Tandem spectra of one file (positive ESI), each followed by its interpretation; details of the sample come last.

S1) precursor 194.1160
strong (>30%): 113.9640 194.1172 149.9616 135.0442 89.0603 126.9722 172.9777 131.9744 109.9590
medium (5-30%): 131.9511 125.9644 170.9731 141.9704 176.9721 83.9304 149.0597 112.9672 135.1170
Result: Likely inorganic or metal-containing ion. This scan alone may not settle the call. Observed at 3.3 min.

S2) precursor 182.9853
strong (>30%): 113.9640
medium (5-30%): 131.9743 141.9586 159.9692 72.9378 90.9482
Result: Likely inorganic or metal-containing ion. Observed at 3.1 min.

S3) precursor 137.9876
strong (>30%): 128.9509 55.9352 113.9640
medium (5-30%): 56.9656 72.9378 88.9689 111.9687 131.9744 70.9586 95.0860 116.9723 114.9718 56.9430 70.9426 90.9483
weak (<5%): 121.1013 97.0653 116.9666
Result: Likely inorganic or metal-containing ion. Observed at 3.2 min.

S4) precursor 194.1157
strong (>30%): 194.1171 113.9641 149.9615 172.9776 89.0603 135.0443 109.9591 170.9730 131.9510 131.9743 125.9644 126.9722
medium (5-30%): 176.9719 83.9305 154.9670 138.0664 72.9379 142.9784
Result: Likely inorganic or metal-containing ion. This scan alone may not settle the call. Observed at 3.1 min.

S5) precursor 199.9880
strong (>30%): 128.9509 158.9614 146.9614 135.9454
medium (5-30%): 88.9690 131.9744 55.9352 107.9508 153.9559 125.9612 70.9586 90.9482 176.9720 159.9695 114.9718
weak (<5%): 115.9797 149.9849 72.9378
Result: Likely inorganic or metal-containing ion. Observed at 3.1 min.

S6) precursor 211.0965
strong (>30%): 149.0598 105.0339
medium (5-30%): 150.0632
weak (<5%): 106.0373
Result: [M+H]+ of C11H14O4, probably 2-(2-Hydroxyethoxy)ethyl benzoate, O=C(OCCOCCO)c1ccccc1. Observed at 3.2 min.
Candidates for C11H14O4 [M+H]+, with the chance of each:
  0.76 2-(2-Hydroxyethoxy)ethyl benzoate, O=C(OCCOCCO)c1ccccc1
  0.24 something else
Fragment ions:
  105.0339: C7H5O+ benzoyl
  149.0598: C9H9O2+ loss of C2H6O2

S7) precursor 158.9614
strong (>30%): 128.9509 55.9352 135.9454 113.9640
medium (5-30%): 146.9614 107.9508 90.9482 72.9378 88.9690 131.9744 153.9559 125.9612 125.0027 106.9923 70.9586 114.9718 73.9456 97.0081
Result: Likely inorganic or metal-containing ion. Observed at 3.4 min.

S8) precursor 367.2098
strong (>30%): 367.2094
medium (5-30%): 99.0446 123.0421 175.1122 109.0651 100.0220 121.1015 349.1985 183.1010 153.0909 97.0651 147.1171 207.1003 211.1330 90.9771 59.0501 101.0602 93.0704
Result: Tentative composition C18H32NaO6+. This scan alone may not settle the call. Observed at 3.3 min.
Fragment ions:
  59.0501: C3H7O+
  93.0704: C7H9+
  97.0651: C6H9O+
  99.0446: C5H7O2+
  101.0602: C5H9O2+
  109.0651: C7H9O+
  121.1015: C9H13+
  123.0421: C5H8NaO2+
  147.1171: C11H15+
  153.0909: C9H13O2+
  175.1122: C12H15O+
  207.1003: C10H16NaO3+
  211.1330: C12H19O3+
  367.2094: C18H32NaO6+ (precursor)

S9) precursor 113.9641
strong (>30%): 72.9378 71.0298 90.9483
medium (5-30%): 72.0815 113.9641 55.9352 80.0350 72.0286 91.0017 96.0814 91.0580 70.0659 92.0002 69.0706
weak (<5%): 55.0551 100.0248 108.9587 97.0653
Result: Probably not a sample metabolite as such: iron adduct ion, FeC2H4NO+. Observed at 3.0 min.

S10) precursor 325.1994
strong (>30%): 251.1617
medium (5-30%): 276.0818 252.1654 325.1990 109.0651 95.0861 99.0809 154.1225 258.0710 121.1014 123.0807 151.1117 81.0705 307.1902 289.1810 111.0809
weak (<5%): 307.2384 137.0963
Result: Small ions: 123.0807 C8H11O+, 121.1014 C9H13+, 111.0809 C7H11O+, 109.0651 C7H9O+, 99.0809 C6H11O+, 95.0861 C7H11+, 81.0705 C6H9+. Formula: undetermined. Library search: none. Observed at 3.3 min.

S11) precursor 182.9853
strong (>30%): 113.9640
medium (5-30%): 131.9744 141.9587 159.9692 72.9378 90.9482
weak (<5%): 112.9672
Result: Likely inorganic or metal-containing ion. Observed at 3.3 min.

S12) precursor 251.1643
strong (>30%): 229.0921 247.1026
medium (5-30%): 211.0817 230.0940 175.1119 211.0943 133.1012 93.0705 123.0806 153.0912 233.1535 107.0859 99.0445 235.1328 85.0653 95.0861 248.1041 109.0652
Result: Ion C15H23O3+, likely [M+H]+ of C15H22O3; structure open. Some main peaks are unassigned, so the spectrum may be mixed. Observed at 3.0 min.

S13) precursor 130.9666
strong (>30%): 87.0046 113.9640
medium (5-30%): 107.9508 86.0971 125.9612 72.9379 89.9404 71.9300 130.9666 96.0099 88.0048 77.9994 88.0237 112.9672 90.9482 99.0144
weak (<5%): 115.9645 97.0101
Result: Probably not a sample metabolite as such: iron adduct ion, FeC2H5NO2+. Observed at 3.1 min.

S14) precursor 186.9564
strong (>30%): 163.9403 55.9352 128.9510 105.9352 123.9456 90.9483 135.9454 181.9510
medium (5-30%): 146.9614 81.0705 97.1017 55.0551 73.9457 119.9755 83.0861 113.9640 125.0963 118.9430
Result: Likely inorganic or metal-containing ion. Observed at 3.2 min.

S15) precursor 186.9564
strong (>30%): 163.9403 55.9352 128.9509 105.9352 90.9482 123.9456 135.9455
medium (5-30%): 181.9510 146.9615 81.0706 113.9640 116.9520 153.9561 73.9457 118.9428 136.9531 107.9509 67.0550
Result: Likely inorganic or metal-containing ion. Observed at 3.4 min.

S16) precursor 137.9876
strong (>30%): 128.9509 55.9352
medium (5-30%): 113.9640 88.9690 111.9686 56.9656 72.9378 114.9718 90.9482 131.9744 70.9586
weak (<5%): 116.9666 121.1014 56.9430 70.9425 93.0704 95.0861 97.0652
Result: Likely inorganic or metal-containing ion. Observed at 3.0 min.

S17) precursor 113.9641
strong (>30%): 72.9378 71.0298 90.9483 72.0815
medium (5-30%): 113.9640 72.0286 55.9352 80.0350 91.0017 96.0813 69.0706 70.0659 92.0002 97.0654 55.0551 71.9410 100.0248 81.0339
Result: Probably not a sample metabolite as such: iron adduct ion, FeC2H4NO+. This scan alone may not settle the call. Observed at 3.3 min.

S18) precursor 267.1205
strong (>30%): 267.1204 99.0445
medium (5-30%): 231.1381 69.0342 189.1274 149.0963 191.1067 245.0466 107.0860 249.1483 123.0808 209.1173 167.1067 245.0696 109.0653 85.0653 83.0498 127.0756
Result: Tentative composition C12H20NaO5+. Observed at 3.1 min.
Fragment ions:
  69.0342: C4H5O+
  83.0498: C5H7O+
  85.0653: C5H9O+
  99.0445: C5H7O2+
  107.0860: C8H11+
  109.0653: C7H9O+
  123.0808: C8H11O+
  127.0756: C7H11O2+
  149.0963: C10H13O+
  167.1067: C10H15O2+
  191.1067: C12H15O2+ loss of H5NaO3
  209.1173: C12H17O3+ loss of H3NaO2
  267.1204: C12H20NaO5+ (precursor)

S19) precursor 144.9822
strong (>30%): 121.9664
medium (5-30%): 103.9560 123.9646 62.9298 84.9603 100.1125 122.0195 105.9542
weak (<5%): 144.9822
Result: Likely inorganic or metal-containing ion. Observed at 3.0 min.

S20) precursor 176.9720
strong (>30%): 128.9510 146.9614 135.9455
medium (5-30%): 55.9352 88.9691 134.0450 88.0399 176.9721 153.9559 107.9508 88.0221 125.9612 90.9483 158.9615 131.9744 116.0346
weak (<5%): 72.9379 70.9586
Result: Likely inorganic or metal-containing ion. Observed at 3.0 min.

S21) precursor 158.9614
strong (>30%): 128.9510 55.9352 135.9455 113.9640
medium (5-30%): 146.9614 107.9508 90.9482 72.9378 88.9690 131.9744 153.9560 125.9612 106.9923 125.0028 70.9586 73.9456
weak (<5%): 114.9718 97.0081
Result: Likely inorganic or metal-containing ion. Observed at 3.0 min.

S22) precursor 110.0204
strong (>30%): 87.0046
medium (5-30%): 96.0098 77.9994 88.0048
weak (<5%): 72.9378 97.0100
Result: Probably not a sample metabolite as such: magnesium adduct ion, MgC2H4N3O+. Observed at 3.4 min.

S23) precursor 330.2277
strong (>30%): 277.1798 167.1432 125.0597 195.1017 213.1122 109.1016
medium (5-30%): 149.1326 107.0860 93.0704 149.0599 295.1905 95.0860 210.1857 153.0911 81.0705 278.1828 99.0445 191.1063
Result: Ion C17H32NO5+, likely [M+NH4]+ of C17H28O5; structure open. Observed at 3.2 min.
Fragment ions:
  81.0705: C6H9+
  93.0704: C7H9+
  95.0860: C7H11+
  99.0445: C5H7O2+
  107.0860: C8H11+
  109.1016: C8H13+
  125.0597: C7H9O2+
  149.0599: C9H9O2+
  149.1326: C11H17+
  153.0911: C9H13O2+
  167.1432: C11H19O+
  210.1857: C13H24NO+
  213.1122: C11H17O4+
  277.1798: C17H25O3+ loss of 2 H2O + NH3
  295.1905: C17H27O4+ loss of H2O + NH3

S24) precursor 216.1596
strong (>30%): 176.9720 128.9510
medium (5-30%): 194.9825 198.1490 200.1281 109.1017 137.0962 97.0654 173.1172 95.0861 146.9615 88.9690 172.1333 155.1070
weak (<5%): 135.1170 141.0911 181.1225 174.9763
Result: Composition C11H22NO3+; not identified further. This scan alone may not settle the call. Some main peaks are unassigned, so the spectrum may be mixed. Observed at 3.3 min.

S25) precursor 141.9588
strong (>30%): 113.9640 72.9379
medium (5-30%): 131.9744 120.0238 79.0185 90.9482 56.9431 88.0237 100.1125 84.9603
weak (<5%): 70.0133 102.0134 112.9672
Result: Likely inorganic or metal-containing ion. Observed at 3.3 min.

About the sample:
Source: Homo sapiens
Instrument: Q Exactive
Study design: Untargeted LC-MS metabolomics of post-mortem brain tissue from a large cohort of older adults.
Material: brain tissue
Study: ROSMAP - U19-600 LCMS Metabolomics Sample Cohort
Keywords: brain
Accession: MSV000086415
